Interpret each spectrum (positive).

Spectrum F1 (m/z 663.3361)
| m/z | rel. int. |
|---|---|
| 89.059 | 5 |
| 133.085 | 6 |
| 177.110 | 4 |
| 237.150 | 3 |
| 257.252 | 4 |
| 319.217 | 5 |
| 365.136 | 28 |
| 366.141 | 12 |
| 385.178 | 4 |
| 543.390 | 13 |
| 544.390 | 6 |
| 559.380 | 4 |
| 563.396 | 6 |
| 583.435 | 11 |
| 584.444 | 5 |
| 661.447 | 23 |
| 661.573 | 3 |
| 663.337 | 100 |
By mass alone: 89.059 C4H9O2+. Observed at 388 s.

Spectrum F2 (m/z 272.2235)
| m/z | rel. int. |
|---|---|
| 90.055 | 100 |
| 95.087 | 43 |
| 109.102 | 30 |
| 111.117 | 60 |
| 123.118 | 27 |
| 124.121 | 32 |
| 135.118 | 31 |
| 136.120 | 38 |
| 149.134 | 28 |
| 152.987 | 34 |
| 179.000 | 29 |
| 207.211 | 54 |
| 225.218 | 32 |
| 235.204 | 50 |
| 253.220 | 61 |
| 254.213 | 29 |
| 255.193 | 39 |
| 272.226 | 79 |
Composition C15H30NO3+; not identified further. Observed at 361 s.

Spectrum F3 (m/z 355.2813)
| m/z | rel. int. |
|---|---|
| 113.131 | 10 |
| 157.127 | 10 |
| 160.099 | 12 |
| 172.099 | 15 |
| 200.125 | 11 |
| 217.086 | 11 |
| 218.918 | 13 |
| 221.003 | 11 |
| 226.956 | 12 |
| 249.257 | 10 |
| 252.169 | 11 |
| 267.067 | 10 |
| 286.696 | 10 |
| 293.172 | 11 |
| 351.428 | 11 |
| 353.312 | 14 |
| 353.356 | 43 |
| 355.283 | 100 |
Not annotated. Observed at 588 s.

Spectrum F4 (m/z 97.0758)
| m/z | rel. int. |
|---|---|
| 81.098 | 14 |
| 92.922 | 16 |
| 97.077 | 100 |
Tentative composition C5H9N2+. May be an in-source fragment. Observed at 595 s.

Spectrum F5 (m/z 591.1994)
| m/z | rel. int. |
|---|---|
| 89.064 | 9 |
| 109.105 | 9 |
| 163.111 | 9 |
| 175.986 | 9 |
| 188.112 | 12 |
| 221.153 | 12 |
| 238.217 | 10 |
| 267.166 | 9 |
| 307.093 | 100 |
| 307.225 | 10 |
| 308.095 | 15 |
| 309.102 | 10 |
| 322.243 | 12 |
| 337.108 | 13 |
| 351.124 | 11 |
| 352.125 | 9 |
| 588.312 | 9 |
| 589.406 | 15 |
Likely formula C17H16O4 ([2M+Na]+, ion C34H32NaO8+). This ion alone may not settle the call. Observed at 357 s.
Assigned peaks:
- 351.124 C21H19O5+
- 307.093 C17H16NaO4+
- 163.111 C11H15O+

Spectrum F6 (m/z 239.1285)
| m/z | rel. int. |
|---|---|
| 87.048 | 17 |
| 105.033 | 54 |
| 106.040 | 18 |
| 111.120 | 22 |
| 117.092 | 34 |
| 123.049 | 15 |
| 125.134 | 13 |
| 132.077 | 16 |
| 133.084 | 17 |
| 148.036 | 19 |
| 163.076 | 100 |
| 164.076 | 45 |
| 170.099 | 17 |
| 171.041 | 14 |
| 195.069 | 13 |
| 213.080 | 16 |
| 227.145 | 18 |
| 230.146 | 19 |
Tentative composition C13H19O4+. Observed at 428 s.

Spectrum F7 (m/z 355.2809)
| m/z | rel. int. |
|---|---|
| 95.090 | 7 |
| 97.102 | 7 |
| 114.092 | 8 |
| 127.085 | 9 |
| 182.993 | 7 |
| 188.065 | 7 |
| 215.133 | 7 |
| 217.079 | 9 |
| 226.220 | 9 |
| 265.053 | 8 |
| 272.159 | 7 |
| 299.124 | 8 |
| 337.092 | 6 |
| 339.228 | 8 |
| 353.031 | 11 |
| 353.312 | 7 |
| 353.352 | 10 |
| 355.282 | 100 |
By mass alone: 97.102 C7H13+. Observed at 544 s.

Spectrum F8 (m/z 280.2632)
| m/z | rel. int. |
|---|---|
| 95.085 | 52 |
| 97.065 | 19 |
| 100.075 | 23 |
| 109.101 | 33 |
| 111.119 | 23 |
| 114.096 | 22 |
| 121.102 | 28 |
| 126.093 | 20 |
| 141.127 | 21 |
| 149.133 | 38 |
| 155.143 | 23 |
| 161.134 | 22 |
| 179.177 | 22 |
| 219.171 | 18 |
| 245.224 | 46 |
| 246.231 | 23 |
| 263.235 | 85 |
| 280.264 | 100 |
Tentatively the lipid FA 18:2 amide (C18H33NO, [M+H]+). Observed at 344 s.
Assigned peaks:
- 280.264 precursor
- 263.235 C18H31O+ (loss of NH3)
- 245.224 C18H29+ (loss of H2O + NH3)
- 155.143 C10H19O+
- 149.133 C11H17+
- 141.127 C9H17O+
- 121.102 C9H13+
- 109.101 C8H13+
- 100.075 C5H10NO+
- 97.065 C6H9O+
- 95.085 C7H11+

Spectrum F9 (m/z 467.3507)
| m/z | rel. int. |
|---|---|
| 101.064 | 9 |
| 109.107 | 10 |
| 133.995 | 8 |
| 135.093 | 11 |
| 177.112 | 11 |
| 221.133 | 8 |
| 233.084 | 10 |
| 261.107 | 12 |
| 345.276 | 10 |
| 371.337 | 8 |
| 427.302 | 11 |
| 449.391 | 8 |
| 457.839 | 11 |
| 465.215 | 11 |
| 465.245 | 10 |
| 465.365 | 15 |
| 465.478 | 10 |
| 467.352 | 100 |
Composition C29H48NaO3+; not identified further. This ion alone may not settle the call. Observed at 508 s.

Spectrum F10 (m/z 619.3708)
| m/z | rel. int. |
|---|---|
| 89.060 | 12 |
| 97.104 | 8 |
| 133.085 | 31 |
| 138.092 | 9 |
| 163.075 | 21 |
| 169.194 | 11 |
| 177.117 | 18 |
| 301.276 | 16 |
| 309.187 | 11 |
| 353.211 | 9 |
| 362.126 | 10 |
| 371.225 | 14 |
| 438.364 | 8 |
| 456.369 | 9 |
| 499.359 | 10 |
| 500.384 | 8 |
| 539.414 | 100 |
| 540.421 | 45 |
Losses from the precursor: SO3 to 539.414. By mass alone: 169.194 C12H25+, 89.060 C4H9O2+. Observed at 376 s.

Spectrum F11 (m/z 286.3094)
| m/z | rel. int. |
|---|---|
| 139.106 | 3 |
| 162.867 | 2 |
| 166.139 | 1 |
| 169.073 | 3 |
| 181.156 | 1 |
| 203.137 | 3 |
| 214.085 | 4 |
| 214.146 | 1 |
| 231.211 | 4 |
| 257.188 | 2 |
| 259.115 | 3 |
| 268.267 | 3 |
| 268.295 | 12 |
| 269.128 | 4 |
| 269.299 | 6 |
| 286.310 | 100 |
Tentative composition C18H40NO+. Observed at 377 s.

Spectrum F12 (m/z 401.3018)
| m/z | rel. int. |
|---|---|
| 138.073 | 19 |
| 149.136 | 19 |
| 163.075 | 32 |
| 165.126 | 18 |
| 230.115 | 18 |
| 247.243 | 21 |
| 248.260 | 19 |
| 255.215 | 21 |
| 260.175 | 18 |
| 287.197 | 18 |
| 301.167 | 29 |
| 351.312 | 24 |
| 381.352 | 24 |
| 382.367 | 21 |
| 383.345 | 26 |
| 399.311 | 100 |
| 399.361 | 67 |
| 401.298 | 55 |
No confident match or formula. Observed at 466 s.

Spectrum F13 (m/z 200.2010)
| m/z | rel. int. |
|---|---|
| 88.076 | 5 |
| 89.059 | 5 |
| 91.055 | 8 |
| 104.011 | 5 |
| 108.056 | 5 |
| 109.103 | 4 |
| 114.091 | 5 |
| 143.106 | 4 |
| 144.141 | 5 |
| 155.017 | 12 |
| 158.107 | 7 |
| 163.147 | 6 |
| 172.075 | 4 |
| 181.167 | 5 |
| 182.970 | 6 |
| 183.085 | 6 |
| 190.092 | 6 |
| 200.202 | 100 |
By mass alone: 88.076 C4H10NO+. Observed at 342 s.

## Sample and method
Sample origin: Homo sapiens
MS platform: maXis (Bruker Daltonics maXis series)
Preparation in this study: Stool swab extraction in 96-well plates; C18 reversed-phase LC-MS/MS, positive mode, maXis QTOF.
Run details: material: human stool
Project: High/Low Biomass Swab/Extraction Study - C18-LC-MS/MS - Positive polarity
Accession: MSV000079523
